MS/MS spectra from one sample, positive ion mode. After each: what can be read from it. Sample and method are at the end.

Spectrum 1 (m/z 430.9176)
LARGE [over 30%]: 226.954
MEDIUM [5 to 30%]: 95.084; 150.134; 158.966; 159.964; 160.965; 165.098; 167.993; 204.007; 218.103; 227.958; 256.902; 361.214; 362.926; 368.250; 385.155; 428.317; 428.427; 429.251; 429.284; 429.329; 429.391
Likely inorganic or metal-containing ion. This scan alone may not settle the call. It comes off at 846 s.

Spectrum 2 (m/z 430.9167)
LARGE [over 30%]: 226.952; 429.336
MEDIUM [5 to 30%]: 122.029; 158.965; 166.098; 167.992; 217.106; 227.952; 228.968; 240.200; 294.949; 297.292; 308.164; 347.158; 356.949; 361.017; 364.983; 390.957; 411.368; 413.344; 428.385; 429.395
Likely inorganic or metal-containing ion. This scan alone may not settle the call. It comes off at 849 s.

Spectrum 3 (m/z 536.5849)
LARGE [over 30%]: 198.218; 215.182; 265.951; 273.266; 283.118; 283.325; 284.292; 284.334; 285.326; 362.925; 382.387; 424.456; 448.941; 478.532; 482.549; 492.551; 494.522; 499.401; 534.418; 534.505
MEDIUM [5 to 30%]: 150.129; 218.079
Best ion formula, uncertain: C36H74NO+. This scan alone may not settle the call. It comes off at 851 s.

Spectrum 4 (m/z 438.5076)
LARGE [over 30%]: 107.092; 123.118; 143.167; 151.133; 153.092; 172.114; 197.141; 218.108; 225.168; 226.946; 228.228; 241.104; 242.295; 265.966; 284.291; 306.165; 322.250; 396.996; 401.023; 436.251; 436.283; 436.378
Best ion formula, uncertain: C30H64N+. This scan alone may not settle the call. It comes off at 854 s.

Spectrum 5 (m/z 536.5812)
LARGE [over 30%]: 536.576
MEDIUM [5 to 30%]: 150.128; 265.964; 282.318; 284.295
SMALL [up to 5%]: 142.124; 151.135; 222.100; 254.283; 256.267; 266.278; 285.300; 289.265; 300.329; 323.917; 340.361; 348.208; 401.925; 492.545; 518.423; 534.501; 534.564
Best ion formula, uncertain: C36H74NO+. This scan alone may not settle the call. It comes off at 855 s.

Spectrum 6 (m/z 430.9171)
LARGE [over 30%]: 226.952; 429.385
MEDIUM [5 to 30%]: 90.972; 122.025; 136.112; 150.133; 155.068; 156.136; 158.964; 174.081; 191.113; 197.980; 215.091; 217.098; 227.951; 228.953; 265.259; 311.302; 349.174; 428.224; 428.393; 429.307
Likely inorganic or metal-containing ion. This scan alone may not settle the call. It comes off at 856 s.

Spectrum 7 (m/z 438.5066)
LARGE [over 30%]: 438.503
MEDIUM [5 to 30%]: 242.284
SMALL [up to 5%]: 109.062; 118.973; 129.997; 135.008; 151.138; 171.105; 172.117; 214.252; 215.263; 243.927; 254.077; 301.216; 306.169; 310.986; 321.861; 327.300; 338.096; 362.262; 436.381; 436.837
Best ion formula, uncertain: C30H64N+. This scan alone may not settle the call. It comes off at 865 s.

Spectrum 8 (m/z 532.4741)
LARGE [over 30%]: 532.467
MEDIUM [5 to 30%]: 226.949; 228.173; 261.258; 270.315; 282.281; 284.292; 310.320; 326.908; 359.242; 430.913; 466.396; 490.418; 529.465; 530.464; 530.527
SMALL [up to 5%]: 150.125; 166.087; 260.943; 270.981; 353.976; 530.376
Best ion formula, uncertain: C32H63NNaO3+. This ion alone may not settle the call. It comes off at 865 s.

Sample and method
Sample origin: Veillonella oral taxon 158
Instrument: maXis
Material: biofilm extract
Dataset: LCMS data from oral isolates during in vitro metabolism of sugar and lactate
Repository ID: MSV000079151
